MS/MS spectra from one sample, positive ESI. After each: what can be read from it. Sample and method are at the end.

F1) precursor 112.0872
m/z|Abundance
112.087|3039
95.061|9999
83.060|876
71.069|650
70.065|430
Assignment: Likely Histamine, NCCc1c[nH]cn1 (C5H9N3, [M+H]+). tR 8.4 min. CE 30.
Peaks: 112.087 C5H10N3+ (precursor); 95.061 C5H7N2+ (NH3 lost); 83.060 C4H7N2+ (CH3N lost); 70.065 C4H8N+ (CH2N2 lost)
Chance of each structure for C5H9N3 [M+H]+: Histamine, NCCc1c[nH]cn1 0.79; other 0.21

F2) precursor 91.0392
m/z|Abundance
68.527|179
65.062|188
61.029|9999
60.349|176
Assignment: Ion formula C3H7O3+; adduct and structure open. This scan alone may not settle the call. tR 9.0 min. CE 30.
Peaks: 61.029 C2H5O2+ (CH2O lost)
Chance of each structure for C3H6O3 [M+H]+: Dihydroxyacetone, O=C(CO)CO 0.10; other 0.90

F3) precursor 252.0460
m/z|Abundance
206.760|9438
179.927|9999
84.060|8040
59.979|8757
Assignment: Likely inorganic or metal-containing ion. tR 7.1 min. CE 30.

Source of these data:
Acquired on: Thermo Q Exactive Plus Orbitrap
Run type: pooled QC
Method: HILIC, positive mode
Sample metadata: material: Jejunum
Project: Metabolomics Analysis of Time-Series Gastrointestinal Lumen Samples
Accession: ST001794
